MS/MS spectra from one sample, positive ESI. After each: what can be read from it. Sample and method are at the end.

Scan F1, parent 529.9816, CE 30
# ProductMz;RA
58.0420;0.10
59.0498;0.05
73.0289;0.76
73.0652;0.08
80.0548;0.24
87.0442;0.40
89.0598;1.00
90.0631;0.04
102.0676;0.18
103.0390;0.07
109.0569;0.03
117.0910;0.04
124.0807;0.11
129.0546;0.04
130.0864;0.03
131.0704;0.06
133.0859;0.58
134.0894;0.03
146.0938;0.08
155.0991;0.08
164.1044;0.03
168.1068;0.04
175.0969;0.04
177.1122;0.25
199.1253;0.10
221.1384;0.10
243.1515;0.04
Small ions: 89.0598 C4H9O2+, 87.0442 C4H7O2+, 73.0289 C3H5O2+. Commonly read as 89.0598 (polyethylene glycol unit), though other structures fit. The spectrum may be mixed. It comes off at 10.5 min.

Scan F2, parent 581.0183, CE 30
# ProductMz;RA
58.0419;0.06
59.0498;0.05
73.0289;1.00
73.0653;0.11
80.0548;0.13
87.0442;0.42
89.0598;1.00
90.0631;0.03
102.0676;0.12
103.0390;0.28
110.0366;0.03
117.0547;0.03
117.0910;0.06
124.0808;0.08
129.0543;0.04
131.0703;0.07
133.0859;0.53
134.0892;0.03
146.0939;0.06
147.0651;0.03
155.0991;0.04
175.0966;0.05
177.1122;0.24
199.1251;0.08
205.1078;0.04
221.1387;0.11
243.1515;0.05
Small ions: 89.0598 C4H9O2+, 87.0442 C4H7O2+, 73.0289 C3H5O2+. Commonly read as 89.0598 (polyethylene glycol unit), though other structures fit. The spectrum may be mixed. It comes off at 10.7 min.

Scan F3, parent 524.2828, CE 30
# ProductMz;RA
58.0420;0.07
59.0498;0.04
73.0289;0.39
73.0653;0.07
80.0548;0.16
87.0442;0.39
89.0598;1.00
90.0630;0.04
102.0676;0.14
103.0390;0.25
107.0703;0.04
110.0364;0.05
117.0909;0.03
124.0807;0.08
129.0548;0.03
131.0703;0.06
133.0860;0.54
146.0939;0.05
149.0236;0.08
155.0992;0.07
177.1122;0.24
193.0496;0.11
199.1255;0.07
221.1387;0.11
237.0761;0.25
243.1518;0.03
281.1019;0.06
Small ions: 89.0598 C4H9O2+, 87.0442 C4H7O2+, 73.0289 C3H5O2+. Commonly read as 89.0598 (polyethylene glycol unit), though other structures fit. Formula candidates: C25H43NNaO9+ (score 0.18, explains 82%). The spectrum may be mixed. It comes off at 10.5 min.

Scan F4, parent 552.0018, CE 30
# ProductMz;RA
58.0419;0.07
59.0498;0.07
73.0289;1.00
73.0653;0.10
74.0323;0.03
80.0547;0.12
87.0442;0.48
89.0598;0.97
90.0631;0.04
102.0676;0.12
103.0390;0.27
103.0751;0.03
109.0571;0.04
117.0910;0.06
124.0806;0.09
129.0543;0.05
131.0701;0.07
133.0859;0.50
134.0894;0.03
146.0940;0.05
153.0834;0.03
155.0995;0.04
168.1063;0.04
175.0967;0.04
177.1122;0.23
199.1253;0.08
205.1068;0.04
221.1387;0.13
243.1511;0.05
Small ions: 89.0598 C4H9O2+, 87.0442 C4H7O2+, 73.0289 C3H5O2+. Commonly read as 89.0598 (polyethylene glycol unit), though other structures fit. The spectrum may be mixed. It comes off at 10.6 min.

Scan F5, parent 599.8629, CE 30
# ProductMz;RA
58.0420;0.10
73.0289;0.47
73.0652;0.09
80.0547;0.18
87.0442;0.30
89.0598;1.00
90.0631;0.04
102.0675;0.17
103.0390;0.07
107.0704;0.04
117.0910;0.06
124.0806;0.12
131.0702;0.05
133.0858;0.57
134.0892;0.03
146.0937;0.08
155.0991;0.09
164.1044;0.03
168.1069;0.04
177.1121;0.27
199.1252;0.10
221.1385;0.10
Small ions: 89.0598 C4H9O2+, 87.0442 C4H7O2+, 73.0289 C3H5O2+. Commonly read as 89.0598 (polyethylene glycol unit), though other structures fit. The spectrum may be mixed. It comes off at 10.8 min.

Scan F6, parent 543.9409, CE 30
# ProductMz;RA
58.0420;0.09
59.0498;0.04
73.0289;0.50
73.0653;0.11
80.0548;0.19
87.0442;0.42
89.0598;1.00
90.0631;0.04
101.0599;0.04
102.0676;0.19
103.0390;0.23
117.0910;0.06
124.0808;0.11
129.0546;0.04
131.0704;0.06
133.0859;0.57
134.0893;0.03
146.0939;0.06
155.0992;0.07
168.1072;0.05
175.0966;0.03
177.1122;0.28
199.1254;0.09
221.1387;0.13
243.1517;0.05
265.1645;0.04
Small ions: 89.0598 C4H9O2+, 87.0442 C4H7O2+, 73.0289 C3H5O2+. Commonly read as 89.0598 (polyethylene glycol unit), though other structures fit. The spectrum may be mixed. It comes off at 11.0 min.

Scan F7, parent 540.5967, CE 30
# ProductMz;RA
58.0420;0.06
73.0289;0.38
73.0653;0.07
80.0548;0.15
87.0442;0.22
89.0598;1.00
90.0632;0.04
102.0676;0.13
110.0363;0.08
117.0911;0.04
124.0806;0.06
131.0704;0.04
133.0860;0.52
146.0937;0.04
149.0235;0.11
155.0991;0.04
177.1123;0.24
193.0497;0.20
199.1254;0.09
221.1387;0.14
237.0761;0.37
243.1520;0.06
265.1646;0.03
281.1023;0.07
Small ions: 89.0598 C4H9O2+, 87.0442 C4H7O2+, 73.0289 C3H5O2+. Commonly read as 89.0598 (polyethylene glycol unit), though other structures fit. The spectrum may be mixed. It comes off at 10.5 min.

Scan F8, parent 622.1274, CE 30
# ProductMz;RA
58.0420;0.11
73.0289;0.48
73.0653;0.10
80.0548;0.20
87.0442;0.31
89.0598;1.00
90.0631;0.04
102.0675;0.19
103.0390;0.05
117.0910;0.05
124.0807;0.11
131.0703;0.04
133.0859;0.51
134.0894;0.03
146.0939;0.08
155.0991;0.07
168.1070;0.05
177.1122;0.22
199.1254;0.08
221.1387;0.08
Small ions: 89.0598 C4H9O2+, 87.0442 C4H7O2+, 73.0289 C3H5O2+. Commonly read as 89.0598 (polyethylene glycol unit), though other structures fit. The spectrum may be mixed. It comes off at 10.8 min.

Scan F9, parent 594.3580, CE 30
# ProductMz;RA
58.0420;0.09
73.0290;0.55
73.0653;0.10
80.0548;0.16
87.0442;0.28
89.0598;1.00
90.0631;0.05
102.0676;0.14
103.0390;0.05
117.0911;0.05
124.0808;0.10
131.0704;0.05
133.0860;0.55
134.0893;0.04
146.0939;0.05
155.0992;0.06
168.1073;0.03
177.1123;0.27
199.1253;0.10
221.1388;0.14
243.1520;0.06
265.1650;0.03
Small ions: 89.0598 C4H9O2+, 87.0442 C4H7O2+, 73.0290 C3H5O2+. Commonly read as 89.0598 (polyethylene glycol unit), though other structures fit. The spectrum may be mixed. It comes off at 10.7 min.

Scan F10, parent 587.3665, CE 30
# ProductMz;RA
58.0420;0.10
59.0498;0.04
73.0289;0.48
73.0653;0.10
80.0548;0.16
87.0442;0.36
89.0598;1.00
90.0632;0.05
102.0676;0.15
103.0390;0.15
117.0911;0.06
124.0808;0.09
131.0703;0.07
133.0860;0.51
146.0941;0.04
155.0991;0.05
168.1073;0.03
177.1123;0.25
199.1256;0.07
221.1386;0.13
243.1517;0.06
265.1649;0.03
Small ions: 89.0598 C4H9O2+, 87.0442 C4H7O2+, 73.0289 C3H5O2+. Commonly read as 89.0598 (polyethylene glycol unit), though other structures fit. The spectrum may be mixed. It comes off at 11.1 min.

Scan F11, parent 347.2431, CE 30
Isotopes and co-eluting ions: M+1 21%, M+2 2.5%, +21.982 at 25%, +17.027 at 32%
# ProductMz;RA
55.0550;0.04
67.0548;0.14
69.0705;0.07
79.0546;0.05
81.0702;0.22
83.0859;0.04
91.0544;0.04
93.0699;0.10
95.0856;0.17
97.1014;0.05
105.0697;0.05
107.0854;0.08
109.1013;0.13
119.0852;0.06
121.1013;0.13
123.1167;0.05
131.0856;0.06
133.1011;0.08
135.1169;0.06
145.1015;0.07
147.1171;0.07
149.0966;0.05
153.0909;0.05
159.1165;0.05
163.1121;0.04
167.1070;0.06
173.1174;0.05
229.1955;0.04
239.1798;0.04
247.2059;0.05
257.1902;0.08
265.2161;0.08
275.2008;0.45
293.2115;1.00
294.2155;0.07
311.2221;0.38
Losses from the precursor: 2 H2O to 311.2221, 3 H2O to 293.2115. Peaks explained: 311.2221 C18H31O4+, 293.2115 C18H29O3+, 275.2008 C18H27O2+, 81.0702 C6H9+. C18H35O6+; most likely C18H34O6 as [M+H]+. No structure assigned. Likely class: Fatty Acyls. Estimated probability 1.00. It comes off at 10.9 min.
Candidates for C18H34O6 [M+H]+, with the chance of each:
- Phloionic acid, O=C(O)CCCCCCCC(O)C(O)CCCCCCCC(=O)O 0.30
- none of these 0.70

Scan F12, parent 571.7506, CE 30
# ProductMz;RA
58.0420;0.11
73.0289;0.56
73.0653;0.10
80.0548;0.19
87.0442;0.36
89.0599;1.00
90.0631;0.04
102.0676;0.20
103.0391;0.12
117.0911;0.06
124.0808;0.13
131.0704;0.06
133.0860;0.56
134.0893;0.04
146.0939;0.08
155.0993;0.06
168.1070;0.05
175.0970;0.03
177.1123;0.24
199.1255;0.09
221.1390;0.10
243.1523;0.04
Small ions: 89.0599 C4H9O2+, 87.0442 C4H7O2+, 73.0289 C3H5O2+. Commonly read as 89.0599 (polyethylene glycol unit), though other structures fit. The spectrum may be mixed. It comes off at 11.1 min.

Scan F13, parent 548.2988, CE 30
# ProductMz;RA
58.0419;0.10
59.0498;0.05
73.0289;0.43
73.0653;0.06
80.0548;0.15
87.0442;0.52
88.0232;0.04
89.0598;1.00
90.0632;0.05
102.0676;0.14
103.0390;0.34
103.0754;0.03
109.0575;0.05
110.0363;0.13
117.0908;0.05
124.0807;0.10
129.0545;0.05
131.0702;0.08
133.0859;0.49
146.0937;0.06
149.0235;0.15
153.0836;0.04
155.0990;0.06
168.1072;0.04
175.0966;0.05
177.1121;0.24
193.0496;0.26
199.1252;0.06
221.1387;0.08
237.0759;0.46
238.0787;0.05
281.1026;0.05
Formula candidates: C26H47NO9P+ (score 0.82, explains 92%). Top candidate: [M+H]+ of C26H46NO9P. If C26H47NO9P+: fragments: 237.0759 C12H13O5+, 89.0598 C4H9O2+, 87.0442 C4H7O2+. The spectrum may be mixed. It comes off at 10.6 min.

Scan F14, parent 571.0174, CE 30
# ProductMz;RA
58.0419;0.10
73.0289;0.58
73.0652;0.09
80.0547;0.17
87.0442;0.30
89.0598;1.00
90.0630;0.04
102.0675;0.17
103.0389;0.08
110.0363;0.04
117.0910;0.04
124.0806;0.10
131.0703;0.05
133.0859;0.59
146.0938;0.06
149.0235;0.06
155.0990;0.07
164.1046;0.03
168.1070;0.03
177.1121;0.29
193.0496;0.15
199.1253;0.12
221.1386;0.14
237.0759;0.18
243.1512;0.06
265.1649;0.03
Small ions: 89.0598 C4H9O2+, 87.0442 C4H7O2+, 73.0289 C3H5O2+. Commonly read as 89.0598 (polyethylene glycol unit), though other structures fit. Formula candidates: C14H20O22P+ (score 0.45, explains 84%). The spectrum may be mixed. It comes off at 10.6 min.

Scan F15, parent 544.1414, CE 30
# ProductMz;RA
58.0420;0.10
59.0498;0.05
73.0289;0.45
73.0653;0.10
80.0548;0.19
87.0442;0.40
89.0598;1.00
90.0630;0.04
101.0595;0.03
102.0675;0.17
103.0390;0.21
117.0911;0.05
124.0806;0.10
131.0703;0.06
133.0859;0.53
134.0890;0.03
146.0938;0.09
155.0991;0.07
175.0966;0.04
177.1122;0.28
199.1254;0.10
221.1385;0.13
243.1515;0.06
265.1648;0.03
Small ions: 89.0598 C4H9O2+, 87.0442 C4H7O2+, 73.0289 C3H5O2+. Commonly read as 89.0598 (polyethylene glycol unit), though other structures fit. The spectrum may be mixed. It comes off at 11.0 min.

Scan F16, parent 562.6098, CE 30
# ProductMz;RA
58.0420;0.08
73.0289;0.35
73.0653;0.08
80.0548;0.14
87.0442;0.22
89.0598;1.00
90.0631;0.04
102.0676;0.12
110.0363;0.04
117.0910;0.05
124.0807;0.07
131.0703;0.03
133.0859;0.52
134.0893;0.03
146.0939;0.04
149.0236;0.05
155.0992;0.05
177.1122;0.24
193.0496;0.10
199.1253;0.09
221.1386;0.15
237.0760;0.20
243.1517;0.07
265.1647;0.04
Small ions: 89.0598 C4H9O2+, 87.0442 C4H7O2+, 73.0289 C3H5O2+. Commonly read as 89.0598 (polyethylene glycol unit), though other structures fit. The spectrum may be mixed. It comes off at 10.6 min.

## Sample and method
Instrument: Thermo Scientific Q Exactive Plus
MassIVE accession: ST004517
